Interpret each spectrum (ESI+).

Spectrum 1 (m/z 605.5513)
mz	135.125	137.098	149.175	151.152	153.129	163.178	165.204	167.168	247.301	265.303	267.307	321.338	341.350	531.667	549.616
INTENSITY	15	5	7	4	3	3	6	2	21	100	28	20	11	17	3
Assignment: The ion is C39H73O4+. This scan alone may not settle the call. Some main peaks are unassigned, so the spectrum may be mixed. RT 19.2 min.

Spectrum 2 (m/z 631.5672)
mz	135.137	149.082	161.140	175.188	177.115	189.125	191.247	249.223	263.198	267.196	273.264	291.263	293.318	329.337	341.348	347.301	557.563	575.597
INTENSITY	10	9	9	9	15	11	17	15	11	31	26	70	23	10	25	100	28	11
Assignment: Ion formula probably C41H75O4+. Some main peaks are unassigned, so the spectrum may be mixed. RT 19.2 min.

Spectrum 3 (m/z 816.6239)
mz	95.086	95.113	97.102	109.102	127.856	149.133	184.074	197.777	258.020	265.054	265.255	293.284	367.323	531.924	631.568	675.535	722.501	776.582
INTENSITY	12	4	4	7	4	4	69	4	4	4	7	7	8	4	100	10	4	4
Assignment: Low-mass fragments fit 109.102 C8H13+, 95.086 C7H11+. No confident formula. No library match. RT 19.3 min.

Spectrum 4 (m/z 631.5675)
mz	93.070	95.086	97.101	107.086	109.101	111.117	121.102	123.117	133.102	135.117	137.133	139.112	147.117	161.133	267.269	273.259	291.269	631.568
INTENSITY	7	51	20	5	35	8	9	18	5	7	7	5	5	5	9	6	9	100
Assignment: Ion C41H75O4+, likely [M+H-H2O]+ of C41H76O5; structure open. Likely class: Glycerolipids. Confidence 0.88. RT 19.4 min.
Assigned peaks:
- 93.070: C7H9+
- 95.086: C7H11+
- 97.101: C7H13+
- 107.086: C8H11+
- 109.101: C8H13+
- 111.117: C8H15+
- 121.102: C9H13+
- 123.117: C9H15+
- 133.102: C10H13+
- 135.117: C10H15+
- 137.133: C10H17+
- 139.112: C9H15O+
- 147.117: C11H15+
- 161.133: C12H17+
- 267.269: C18H35O+
- 273.259: C20H33+
- 291.269: C20H35O+
- 631.568: C41H75O4+ (precursor)

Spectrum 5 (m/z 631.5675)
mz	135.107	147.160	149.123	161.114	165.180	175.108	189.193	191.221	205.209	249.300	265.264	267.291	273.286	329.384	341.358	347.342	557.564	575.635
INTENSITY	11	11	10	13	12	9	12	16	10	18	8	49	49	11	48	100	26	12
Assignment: Ion formula probably C41H75O4+. This scan alone may not settle the call. Some main peaks are unassigned, so the spectrum may be mixed. RT 19.4 min.

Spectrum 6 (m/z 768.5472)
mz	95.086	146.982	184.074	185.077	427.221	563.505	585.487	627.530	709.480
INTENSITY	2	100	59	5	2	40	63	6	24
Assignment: Ion formula probably C43H77NO8P+. The selected precursor is its M+2 isotope peak. RT 19.5 min.

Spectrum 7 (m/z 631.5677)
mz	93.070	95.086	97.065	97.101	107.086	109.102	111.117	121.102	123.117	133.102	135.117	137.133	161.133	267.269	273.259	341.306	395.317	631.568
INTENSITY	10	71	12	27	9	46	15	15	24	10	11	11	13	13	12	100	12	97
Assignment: Ion C41H75O4+, likely [M+H-H2O]+ of C41H76O5; structure open. Likely class: Glycerolipids. Confidence 0.91. RT 19.5 min.
Assigned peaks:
- 93.070: C7H9+
- 95.086: C7H11+
- 97.065: C6H9O+
- 97.101: C7H13+
- 107.086: C8H11+
- 109.102: C8H13+
- 111.117: C8H15+
- 121.102: C9H13+
- 123.117: C9H15+
- 133.102: C10H13+
- 135.117: C10H15+
- 137.133: C10H17+
- 161.133: C12H17+
- 267.269: C18H35O+
- 273.259: C20H33+
- 341.306: C21H41O3+
- 395.317: C24H43O4+
- 631.568: C41H75O4+ (precursor)

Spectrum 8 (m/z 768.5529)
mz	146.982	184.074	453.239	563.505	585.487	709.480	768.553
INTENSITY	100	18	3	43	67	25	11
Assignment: Ion C41H80NNaO8P+, likely [M+Na]+ of C41H80NO8P; structure open. Likely class: Glycerophospholipids. Confidence 0.74. RT 19.7 min.
Assigned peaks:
- 146.982: C2H5NaO4P+
- 563.505: C36H67O4+
- 585.487: C36H66NaO4+
- 709.480: C38H71NaO8P+ (loss of C3H9N)
- 768.553: C41H80NNaO8P+ (precursor)

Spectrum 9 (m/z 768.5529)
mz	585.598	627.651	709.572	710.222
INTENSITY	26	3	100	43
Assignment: Ion formula probably C41H80NNaO8P+. This scan alone may not settle the call. Some main peaks are unassigned, so the spectrum may be mixed. RT 19.7 min.

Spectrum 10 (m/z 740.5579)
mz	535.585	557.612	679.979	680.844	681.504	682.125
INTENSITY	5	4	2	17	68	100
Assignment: Ion formula probably C40H80NNaO7P+. This scan alone may not settle the call. Some main peaks are unassigned, so the spectrum may be mixed. RT 20.0 min.

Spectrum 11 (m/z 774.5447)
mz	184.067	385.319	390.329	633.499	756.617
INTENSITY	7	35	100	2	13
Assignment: Ion formula probably C45H77NO7P+. Likely class: Glycerophospholipids. This scan alone may not settle the call. Confidence 0.79. RT 20.0 min.

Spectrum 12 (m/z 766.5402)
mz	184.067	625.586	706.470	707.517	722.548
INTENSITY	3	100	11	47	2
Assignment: Ion formula probably C43H77NO8P+. Some main peaks are unassigned, so the spectrum may be mixed. RT 20.1 min.

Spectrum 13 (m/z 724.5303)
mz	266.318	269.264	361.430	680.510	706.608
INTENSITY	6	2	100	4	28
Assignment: The ion is C41H75NO7P+. This scan alone may not settle the call. Some main peaks are unassigned, so the spectrum may be mixed. RT 20.3 min.

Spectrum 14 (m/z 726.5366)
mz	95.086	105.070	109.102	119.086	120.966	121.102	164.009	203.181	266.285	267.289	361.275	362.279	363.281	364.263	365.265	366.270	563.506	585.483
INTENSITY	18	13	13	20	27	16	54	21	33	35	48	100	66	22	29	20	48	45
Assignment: Low-mass fragments fit 121.102 C9H13+, 119.086 C9H11+, 109.102 C8H13+, 105.070 C8H9+, 95.086 C7H11+. No confident formula. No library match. RT 20.3 min.

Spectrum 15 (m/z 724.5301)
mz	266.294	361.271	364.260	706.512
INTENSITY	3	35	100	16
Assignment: The ion is C41H75NO7P+. This scan alone may not settle the call. RT 20.4 min.

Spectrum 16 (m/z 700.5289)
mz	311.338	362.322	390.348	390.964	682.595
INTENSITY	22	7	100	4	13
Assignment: Ion formula probably C39H75NO7P+. This scan alone may not settle the call. RT 20.4 min.

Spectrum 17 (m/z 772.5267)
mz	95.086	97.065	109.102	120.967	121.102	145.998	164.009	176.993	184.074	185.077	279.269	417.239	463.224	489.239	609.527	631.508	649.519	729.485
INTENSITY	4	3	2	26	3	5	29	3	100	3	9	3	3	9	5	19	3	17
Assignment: Ion formula probably C43H76NNaO7P+. Confidence 0.76. RT 20.5 min.
Assigned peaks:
- 95.086: C7H11+
- 145.998: C2H6NNaO3P+
- 164.009: C2H8NNaO4P+
- 279.269: C19H35O+
- 489.239: C25H39NaO6P+
- 609.527: C41H69O3+
- 729.485: C41H71NaO7P+ (loss of C2H5N)

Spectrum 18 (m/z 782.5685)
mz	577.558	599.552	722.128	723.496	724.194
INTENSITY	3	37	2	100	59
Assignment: Probably PC O-34:2;O, C42H82NO8P, as [M+Na]+. Confidence 0.81. RT 20.5 min.
Assigned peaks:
- 723.496: C39H73NaO8P+ (loss of C3H9N)

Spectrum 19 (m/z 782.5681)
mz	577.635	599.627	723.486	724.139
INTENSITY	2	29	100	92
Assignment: Ion formula probably C42H82NNaO8P+. RT 20.7 min.

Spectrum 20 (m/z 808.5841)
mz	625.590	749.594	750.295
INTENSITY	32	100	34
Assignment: The ion is C44H84NNaO8P+. This scan alone may not settle the call. RT 20.7 min.

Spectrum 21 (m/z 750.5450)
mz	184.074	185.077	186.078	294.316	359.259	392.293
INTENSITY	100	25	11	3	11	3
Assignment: Ion formula probably C43H77NO7P+. Likely class: Glycerophospholipids. Confidence 0.82. RT 21.0 min.
Assigned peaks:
- 184.074: C5H15NO4P+
- 359.259: C23H35O3+

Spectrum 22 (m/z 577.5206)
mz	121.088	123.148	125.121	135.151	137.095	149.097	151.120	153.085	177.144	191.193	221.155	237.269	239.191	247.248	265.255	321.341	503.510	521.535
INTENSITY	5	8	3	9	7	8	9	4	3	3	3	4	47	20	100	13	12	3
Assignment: Ion formula probably C37H69O4+. Some main peaks are unassigned, so the spectrum may be mixed. RT 21.0 min.

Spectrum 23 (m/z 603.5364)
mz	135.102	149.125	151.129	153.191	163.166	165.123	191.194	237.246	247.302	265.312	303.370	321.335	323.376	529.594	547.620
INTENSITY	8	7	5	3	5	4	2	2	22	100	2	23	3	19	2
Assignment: The ion is C39H71O4+. This scan alone may not settle the call. Some main peaks are unassigned, so the spectrum may be mixed. RT 21.1 min.

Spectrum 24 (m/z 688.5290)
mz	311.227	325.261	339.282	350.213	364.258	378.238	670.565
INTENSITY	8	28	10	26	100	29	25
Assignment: Ion formula probably C38H75NO7P+. This scan alone may not settle the call. RT 21.2 min.

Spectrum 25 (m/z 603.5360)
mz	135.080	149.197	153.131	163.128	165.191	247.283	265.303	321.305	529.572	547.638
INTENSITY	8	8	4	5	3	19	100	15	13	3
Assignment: Ion formula probably C39H71O4+. Some main peaks are unassigned, so the spectrum may be mixed. RT 21.3 min.

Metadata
Source: Homo sapiens
MS platform: LTQ Orbitrap Velos
Treatment: viral protein NSP5 plasmid
Time: 48 h
Strain: HEK293T
Material: cells
Project: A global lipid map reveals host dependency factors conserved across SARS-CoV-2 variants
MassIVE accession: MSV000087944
